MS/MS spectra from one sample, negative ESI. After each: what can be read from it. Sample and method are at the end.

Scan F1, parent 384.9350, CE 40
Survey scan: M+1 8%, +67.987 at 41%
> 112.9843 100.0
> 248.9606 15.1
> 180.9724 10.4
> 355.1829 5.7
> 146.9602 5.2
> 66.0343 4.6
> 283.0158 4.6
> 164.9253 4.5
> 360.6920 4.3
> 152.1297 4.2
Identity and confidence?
Reads as salt cluster ion (C6O6F9Na2-). Confidence 0.96. Retention 696 s.

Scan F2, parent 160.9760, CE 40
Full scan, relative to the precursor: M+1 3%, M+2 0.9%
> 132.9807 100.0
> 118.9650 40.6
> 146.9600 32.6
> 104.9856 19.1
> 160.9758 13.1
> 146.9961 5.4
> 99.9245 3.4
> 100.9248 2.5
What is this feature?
Tentative formulas, best first: C4H2ClN2O3- 0.23. Neutral losses: CO to 132.9807, C2H2O to 118.9650. Retention 695 s.

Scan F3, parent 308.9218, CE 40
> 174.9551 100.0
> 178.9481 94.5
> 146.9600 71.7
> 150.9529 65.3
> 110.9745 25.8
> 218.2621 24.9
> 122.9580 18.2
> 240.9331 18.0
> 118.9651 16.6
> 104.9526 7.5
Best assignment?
Reads as inorganic or metal-containing ion. Confidence 0.80. The spectrum may be mixed. Retention 693 s.

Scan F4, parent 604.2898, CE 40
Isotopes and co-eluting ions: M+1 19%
> 152.9947 100.0 <C3H6O5P->
> 78.9577 76.1 <O3P->
> 267.2325 57.5 <C17H31O2->
> 560.2966 45.7 <C27H47NO9P->
> 421.2349 14.0
> 292.0593 12.2
> 268.2358 11.1
> 304.9140 8.2
> 174.9556 7.7
> 96.9680 6.9 <H2O4P->
What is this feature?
Ion formula probably C28H47NO11P-. Retention 692 s.

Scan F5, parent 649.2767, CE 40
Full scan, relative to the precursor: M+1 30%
> 78.9578 100.0 <O3P->
> 152.9948 61.7 <C3H6O5P->
> 171.0051 39.3 <C3H8O6P->
> 649.2742 33.6 <C26H51O14P2- precursor>
> 174.9550 24.7 <CH5O6P2->
> 304.9129 18.7
> 421.2327 17.7 <C20H38O7P->
> 146.9600 17.0
> 308.9065 11.1 <C3H3O13P2->
> 434.8721 10.0
Which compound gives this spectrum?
Ion formula probably C26H51O14P2-. Confidence 0.55. Retention 697 s.

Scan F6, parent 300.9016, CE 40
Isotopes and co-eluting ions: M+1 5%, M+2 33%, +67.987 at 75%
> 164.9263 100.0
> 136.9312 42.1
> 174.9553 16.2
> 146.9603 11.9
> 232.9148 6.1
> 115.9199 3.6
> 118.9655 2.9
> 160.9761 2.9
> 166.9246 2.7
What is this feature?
Reads as inorganic or metal-containing ion. Confidence 0.80. Retention 698 s.

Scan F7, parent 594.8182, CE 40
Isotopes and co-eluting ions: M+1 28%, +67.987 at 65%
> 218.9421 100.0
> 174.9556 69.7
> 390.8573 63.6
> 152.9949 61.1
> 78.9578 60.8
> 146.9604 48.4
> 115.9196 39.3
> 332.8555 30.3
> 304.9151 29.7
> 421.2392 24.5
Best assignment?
Reads as inorganic or metal-containing ion. Confidence 0.80. Retention 695 s.

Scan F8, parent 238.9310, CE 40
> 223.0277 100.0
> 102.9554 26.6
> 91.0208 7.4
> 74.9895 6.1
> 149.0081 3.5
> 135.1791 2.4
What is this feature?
Reads as salt cluster ion (C3H3O6ClNa3-). This scan alone may not settle the call. Confidence 0.92. The spectrum may be mixed. Retention 692 s.

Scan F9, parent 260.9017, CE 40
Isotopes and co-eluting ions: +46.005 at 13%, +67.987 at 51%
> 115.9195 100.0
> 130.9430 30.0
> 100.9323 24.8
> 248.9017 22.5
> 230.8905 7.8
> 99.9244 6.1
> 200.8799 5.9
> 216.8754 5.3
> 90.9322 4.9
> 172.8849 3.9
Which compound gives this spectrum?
Reads as inorganic or metal-containing ion. Confidence 0.80. Retention 697 s.

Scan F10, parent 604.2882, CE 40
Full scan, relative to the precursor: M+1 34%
> 152.9948 100.0 <C3H6O5P->
> 78.9577 58.5 <O3P->
> 267.2330 57.4 <C17H31O2->
> 560.3008 46.5
> 268.2362 21.8
> 174.9543 17.7
> 421.2361 12.2
> 292.0580 7.6
> 146.9600 7.4
> 561.3099 7.3
What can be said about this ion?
Ion formula probably C28H47NO11P-. Retention 697 s.

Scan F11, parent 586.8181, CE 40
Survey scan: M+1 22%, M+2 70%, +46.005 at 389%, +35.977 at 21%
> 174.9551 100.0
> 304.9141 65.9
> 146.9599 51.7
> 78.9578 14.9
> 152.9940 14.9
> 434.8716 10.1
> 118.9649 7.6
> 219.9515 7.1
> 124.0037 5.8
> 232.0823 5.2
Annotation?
Reads as inorganic or metal-containing ion. Confidence 0.80. Retention 694 s.

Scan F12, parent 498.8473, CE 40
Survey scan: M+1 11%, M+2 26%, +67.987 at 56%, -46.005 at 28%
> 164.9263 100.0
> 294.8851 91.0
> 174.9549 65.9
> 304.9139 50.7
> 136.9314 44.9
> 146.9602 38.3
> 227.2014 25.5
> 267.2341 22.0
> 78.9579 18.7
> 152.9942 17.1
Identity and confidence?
Reads as inorganic or metal-containing ion. Confidence 0.80. Retention 697 s.

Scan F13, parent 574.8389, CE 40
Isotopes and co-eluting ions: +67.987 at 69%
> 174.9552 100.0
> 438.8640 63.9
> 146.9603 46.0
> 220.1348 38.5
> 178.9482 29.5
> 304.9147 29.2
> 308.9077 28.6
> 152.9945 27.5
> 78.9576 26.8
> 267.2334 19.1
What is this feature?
Reads as inorganic or metal-containing ion. Confidence 0.80. Retention 693 s.

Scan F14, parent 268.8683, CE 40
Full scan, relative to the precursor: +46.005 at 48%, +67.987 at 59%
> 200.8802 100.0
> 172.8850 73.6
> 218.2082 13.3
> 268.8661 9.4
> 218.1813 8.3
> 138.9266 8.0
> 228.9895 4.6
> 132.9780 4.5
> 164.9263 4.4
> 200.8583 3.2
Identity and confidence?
Reads as inorganic or metal-containing ion. Confidence 0.80. Retention 696 s.

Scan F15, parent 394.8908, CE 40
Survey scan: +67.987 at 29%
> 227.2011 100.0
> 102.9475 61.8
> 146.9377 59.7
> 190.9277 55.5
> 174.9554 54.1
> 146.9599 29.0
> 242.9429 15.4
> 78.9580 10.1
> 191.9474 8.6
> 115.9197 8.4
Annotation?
Reads as inorganic or metal-containing ion. Confidence 0.80. Retention 697 s.

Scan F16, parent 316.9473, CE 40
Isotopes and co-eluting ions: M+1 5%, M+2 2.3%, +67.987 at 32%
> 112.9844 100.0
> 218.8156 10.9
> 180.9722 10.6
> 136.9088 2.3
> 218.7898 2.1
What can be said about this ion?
Reads as inorganic or metal-containing ion. Confidence 0.80. Retention 696 s.

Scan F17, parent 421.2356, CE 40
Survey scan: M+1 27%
> 253.2172 100.0 <C16H29O2->
> 152.9949 64.5 <C3H6O5P->
> 421.2351 44.6 <C20H38O7P- precursor>
> 78.9578 41.7 <O3P->
> 148.9557 21.2
> 219.1663 19.6
> 174.9554 19.3
> 146.9601 14.1
> 284.9307 10.6
> 120.9606 9.0
Identity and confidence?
Ion formula probably C20H38O7P-. This ion alone may not settle the call. Confidence 0.63. Retention 696 s.

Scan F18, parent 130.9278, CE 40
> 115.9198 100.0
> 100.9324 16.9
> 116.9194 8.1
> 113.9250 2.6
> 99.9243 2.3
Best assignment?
Reads as inorganic or metal-containing ion. Confidence 0.80. The spectrum may be mixed. Retention 698 s.

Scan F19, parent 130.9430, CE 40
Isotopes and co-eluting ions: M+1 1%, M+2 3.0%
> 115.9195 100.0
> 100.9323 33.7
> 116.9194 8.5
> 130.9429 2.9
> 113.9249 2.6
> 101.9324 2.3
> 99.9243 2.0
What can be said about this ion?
Reads as inorganic or metal-containing ion. Confidence 0.80. Retention 698 s.

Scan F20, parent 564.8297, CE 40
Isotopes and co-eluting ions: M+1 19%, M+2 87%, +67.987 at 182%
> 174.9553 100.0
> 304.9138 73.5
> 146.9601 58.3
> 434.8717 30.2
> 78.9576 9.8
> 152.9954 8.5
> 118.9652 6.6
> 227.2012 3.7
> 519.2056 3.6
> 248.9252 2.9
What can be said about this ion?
Reads as inorganic or metal-containing ion. Confidence 0.80. Retention 694 s.

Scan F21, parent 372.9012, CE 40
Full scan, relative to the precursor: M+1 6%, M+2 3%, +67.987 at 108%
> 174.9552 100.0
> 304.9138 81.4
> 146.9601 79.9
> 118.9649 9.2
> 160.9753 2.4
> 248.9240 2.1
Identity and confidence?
Reads as inorganic or metal-containing ion. Confidence 0.80. Retention 692 s.

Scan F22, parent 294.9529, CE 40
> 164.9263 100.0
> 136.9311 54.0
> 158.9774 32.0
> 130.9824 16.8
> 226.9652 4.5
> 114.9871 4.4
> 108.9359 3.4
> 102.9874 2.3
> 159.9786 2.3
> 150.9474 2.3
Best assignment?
Reads as inorganic or metal-containing ion. Confidence 0.80. The spectrum may be mixed. Retention 697 s.

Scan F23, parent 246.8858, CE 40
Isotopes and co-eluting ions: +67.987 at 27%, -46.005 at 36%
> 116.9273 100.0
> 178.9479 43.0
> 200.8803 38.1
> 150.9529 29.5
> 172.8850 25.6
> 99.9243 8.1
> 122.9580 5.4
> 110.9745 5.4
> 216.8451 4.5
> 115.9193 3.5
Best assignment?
Reads as inorganic or metal-containing ion. Confidence 0.80. Retention 698 s.

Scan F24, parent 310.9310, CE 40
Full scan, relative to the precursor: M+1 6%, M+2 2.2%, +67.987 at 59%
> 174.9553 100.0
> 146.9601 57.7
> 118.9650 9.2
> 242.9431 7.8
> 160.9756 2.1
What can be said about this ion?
Reads as inorganic or metal-containing ion. Confidence 0.80. Retention 697 s.

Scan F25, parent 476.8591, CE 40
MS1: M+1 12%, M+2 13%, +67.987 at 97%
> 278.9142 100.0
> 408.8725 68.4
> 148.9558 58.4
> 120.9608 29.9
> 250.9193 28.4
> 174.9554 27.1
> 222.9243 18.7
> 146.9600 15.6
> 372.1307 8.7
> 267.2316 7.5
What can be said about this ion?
Reads as inorganic or metal-containing ion. Confidence 0.80. Retention 696 s.

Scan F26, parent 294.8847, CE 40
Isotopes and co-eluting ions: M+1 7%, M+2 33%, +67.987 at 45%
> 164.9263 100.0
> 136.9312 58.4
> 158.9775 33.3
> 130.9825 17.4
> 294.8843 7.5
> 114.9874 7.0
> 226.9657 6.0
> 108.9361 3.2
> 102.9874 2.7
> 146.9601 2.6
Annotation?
Reads as inorganic or metal-containing ion. Confidence 0.80. Retention 697 s.

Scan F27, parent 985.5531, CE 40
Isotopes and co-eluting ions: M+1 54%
> 152.9947 100.0
> 78.9578 80.6 <O3P->
> 227.2008 30.5 <C14H27O2->
> 267.2330 23.1
> 985.5587 19.7 <C46H87N2O16P2- precursor>
> 520.2680 19.5
> 218.9724 18.3
> 174.9551 13.1
> 560.3029 9.7
> 304.9146 6.5
Identity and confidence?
Ion C46H87N2O16P2-, likely [2M-H]- of C23H44NO8P; structure open. This ion alone may not settle the call. Confidence 0.74. Retention 691 s.

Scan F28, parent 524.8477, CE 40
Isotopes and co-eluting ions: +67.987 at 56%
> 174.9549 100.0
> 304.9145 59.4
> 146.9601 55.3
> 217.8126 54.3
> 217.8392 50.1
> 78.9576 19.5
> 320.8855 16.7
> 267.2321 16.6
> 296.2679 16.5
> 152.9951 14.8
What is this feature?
Reads as inorganic or metal-containing ion. Confidence 0.65. Retention 693 s.

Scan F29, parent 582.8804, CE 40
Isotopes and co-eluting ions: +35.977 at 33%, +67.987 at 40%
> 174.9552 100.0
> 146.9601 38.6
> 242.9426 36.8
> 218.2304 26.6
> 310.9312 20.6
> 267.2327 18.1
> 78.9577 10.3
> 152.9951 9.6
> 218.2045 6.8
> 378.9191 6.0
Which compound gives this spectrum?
Reads as inorganic or metal-containing ion. Confidence 0.80. Retention 697 s.

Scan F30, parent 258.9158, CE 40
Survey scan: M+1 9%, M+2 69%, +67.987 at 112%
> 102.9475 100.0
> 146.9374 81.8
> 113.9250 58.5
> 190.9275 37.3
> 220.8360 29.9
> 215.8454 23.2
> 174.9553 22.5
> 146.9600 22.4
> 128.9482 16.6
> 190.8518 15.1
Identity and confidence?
Reads as inorganic or metal-containing ion. Confidence 0.80. Retention 696 s.

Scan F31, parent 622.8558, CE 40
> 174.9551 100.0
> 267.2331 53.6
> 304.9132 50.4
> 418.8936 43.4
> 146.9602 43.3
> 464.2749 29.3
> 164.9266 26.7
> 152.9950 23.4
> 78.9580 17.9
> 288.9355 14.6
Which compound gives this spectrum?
Reads as inorganic or metal-containing ion. Confidence 0.80. The spectrum may be mixed. Retention 697 s.

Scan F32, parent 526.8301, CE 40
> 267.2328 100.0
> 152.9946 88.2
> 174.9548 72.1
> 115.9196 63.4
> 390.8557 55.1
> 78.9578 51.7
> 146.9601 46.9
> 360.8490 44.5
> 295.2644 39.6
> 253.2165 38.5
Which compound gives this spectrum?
Reads as inorganic or metal-containing ion. Confidence 0.80. The spectrum may be mixed. Retention 692 s.

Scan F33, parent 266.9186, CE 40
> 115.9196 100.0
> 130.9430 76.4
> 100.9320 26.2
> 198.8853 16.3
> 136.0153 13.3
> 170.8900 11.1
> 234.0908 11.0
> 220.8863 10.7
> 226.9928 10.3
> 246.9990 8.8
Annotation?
Reads as inorganic or metal-containing ion. Confidence 0.80. The spectrum may be mixed. Retention 696 s.

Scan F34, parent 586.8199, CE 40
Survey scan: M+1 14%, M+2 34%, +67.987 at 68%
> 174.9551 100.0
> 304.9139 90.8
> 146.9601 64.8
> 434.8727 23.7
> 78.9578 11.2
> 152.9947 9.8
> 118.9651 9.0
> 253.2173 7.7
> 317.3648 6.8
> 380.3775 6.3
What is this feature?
Reads as inorganic or metal-containing ion. Confidence 0.80. Retention 697 s.

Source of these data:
Sample origin: Edwardsiella tarda
MS platform: Agilent 6470A
Material: Bacterial cells
Medium: M9 minimal medium
Strain: ATCC 15947
Treatment: exogenous L-arginine
Time: 5 h
Sample metadata: sample source: Wild-type
Project: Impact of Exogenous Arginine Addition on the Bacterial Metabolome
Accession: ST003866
